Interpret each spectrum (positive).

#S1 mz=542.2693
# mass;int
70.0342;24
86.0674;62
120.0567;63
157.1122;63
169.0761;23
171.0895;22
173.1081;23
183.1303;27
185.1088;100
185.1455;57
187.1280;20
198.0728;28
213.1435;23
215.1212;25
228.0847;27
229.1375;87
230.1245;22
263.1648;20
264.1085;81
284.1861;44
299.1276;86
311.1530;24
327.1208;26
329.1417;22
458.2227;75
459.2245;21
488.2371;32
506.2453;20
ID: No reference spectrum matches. No confident formula. Losses from the precursor: 2 H2O to 506.2453, 3 H2O to 488.2371. Retention time: 3.0 min.

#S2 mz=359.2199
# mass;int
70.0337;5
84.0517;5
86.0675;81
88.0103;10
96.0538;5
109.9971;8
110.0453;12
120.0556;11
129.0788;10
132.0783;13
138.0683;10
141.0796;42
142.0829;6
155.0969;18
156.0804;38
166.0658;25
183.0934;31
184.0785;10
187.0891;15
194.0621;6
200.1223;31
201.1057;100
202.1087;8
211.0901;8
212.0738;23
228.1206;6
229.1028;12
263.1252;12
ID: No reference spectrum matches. No confident formula. Fragments with one fitting formula: 156.0804 C11H10N+, 120.0556 C6H6N3+. Retention time: 2.8 min.

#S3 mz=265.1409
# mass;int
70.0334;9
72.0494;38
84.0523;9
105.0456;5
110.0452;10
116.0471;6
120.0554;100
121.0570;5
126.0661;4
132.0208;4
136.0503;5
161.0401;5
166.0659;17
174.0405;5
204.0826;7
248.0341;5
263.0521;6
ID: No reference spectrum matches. No confident formula. Fragments with one fitting formula: 120.0554 C6H6N3+. Retention time: 2.1 min.

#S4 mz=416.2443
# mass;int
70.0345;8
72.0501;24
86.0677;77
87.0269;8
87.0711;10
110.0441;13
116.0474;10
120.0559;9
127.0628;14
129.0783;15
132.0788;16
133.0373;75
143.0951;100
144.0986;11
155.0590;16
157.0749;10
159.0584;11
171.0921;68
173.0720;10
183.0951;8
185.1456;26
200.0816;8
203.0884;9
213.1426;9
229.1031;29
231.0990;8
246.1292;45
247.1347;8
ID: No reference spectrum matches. No confident formula. Fragments with one fitting formula: 171.0921 C11H11N2+. Retention time: 1.0 min.

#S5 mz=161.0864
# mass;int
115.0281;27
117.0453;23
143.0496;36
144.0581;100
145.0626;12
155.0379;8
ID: Reads as calcium adduct ion (CaC6H17O2+). Estimated probability 0.61. Retention time: 1.4 min.

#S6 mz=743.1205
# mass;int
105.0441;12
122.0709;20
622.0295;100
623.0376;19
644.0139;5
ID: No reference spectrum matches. No confident formula. Fragments with one fitting formula: 122.0709 C6H8N3+, 105.0441 C6H5N2+. Retention time: 1.4 min.

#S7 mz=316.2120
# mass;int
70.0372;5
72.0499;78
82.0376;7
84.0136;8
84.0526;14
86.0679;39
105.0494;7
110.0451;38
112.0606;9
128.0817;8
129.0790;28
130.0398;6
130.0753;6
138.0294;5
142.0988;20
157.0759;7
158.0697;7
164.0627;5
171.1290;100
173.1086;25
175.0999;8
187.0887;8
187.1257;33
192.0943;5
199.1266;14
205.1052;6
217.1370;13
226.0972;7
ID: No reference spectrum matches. No confident formula. Fragments with one fitting formula: 157.0759 C10H9N2+, 130.0398 C7H4N3+, 128.0817 C5H10N3O+. Retention time: 2.1 min.

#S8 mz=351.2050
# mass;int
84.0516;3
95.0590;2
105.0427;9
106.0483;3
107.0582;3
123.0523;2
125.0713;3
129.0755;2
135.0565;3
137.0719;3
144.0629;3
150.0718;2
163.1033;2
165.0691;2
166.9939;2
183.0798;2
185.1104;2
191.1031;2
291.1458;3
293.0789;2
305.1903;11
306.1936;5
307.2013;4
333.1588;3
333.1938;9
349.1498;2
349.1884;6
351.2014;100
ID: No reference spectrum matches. No confident formula. Losses from the precursor: H2O to 333.1938. Fragments with one fitting formula: 125.0713 C6H9N2O+. Retention time: 3.5 min.

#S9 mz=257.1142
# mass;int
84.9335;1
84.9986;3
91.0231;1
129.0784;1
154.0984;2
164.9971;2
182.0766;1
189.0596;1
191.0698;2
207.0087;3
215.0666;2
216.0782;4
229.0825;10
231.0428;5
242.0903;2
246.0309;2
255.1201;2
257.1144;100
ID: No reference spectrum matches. No confident formula. Losses from the precursor: C2H4 to 229.0825, C3H6 to 215.0666. Retention time: 2.1 min.

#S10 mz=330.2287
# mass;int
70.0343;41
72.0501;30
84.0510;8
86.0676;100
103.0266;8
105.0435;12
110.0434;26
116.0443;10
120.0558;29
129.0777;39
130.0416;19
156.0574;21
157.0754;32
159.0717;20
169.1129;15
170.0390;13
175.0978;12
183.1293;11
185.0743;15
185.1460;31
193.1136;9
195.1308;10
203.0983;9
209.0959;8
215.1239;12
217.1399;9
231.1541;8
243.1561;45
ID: Best ion formula, uncertain: C17H32NO5+. A better scan would help confirm this. Much of the strong signal is not assigned to this ion. Retention time: 2.6 min.

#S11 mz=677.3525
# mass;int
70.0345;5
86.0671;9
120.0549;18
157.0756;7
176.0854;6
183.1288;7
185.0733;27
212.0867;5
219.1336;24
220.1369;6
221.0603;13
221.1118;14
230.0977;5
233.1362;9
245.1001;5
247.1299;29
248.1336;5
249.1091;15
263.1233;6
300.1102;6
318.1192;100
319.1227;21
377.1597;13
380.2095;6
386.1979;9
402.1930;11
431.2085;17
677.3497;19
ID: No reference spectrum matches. No confident formula. Fragments with one fitting formula: 157.0756 C10H9N2+, 120.0549 C6H6N3+. Retention time: 3.0 min.

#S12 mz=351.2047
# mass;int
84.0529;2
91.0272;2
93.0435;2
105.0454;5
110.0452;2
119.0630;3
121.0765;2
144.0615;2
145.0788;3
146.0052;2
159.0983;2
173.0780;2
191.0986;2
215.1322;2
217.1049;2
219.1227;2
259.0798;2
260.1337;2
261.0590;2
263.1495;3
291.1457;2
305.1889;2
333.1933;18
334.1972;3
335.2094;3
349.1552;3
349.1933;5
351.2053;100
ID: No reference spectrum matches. No confident formula. Losses from the precursor: H2O to 333.1933. Fragments with one fitting formula: 121.0765 C7H9N2+. Retention time: 3.6 min.

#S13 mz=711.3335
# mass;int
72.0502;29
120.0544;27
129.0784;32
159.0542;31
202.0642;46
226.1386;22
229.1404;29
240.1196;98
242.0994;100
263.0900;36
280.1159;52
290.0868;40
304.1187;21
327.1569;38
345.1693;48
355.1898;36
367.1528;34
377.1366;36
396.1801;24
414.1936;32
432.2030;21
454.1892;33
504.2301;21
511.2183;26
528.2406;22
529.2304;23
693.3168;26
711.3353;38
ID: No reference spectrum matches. Tentative formulas, best first: C32H52N2NaO14+ 0.34. Retention time: 2.6 min.

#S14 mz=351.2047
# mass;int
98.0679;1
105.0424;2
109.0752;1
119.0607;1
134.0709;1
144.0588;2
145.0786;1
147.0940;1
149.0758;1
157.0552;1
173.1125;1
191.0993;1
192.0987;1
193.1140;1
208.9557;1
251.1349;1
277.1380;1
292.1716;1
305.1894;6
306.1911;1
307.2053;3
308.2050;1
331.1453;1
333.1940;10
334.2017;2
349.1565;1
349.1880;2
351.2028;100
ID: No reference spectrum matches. No confident formula. Losses from the precursor: H2O to 333.1940. Fragments with one fitting formula: 134.0709 C7H8N3+, 119.0607 C7H7N2+, 109.0752 C6H9N2+. Retention time: 3.5 min.

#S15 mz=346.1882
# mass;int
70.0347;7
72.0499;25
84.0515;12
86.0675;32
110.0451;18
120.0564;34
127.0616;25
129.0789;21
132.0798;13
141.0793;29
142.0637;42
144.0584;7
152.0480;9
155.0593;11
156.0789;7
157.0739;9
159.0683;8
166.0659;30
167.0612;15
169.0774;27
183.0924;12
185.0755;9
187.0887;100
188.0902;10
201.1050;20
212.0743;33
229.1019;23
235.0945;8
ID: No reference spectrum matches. No confident formula. Fragments with one fitting formula: 166.0659 C12H8N+. Retention time: 2.5 min.

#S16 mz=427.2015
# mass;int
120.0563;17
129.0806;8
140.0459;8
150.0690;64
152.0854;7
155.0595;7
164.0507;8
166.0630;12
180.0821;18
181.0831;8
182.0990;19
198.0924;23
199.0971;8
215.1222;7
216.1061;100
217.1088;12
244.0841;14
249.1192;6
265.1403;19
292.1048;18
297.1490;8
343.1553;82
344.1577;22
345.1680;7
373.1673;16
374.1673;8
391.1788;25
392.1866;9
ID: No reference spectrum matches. No confident formula. Losses from the precursor: 2 H2O to 391.1788, 3 H2O to 373.1673. Retention time: 2.1 min.

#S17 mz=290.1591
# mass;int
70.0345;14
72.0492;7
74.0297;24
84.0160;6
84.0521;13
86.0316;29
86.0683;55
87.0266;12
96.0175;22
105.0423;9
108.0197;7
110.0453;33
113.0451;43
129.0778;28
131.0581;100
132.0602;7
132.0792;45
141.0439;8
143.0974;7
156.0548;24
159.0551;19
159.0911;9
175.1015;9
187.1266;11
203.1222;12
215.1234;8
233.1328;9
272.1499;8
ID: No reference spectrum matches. No confident formula. Fragments with one fitting formula: 159.0911 C10H11N2+, 156.0548 C9H6N3+, 141.0439 C9H5N2+. Retention time: 0.8 min.

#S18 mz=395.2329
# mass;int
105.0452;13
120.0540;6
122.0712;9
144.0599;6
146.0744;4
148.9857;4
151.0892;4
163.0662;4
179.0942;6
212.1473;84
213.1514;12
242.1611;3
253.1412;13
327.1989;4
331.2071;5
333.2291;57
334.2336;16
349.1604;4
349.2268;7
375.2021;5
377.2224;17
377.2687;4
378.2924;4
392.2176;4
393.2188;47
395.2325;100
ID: Best ion formula, uncertain: C24H31N2O3+. A better scan would help confirm this. Retention time: 3.6 min.

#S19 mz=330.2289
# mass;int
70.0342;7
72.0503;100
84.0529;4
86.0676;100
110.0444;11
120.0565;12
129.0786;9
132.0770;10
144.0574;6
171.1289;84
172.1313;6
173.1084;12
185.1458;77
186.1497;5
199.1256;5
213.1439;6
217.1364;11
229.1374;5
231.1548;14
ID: Best ion formula, uncertain: C17H32NO5+. A better scan would help confirm this. Much of the strong signal is not assigned to this ion. Retention time: 2.7 min.

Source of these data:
Source given for the study: Several mushrooms species
MS platform: impact HD
Sample: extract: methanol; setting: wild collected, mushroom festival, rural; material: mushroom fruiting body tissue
Project: Mount Pisgah Mushrooms 2019 Samples
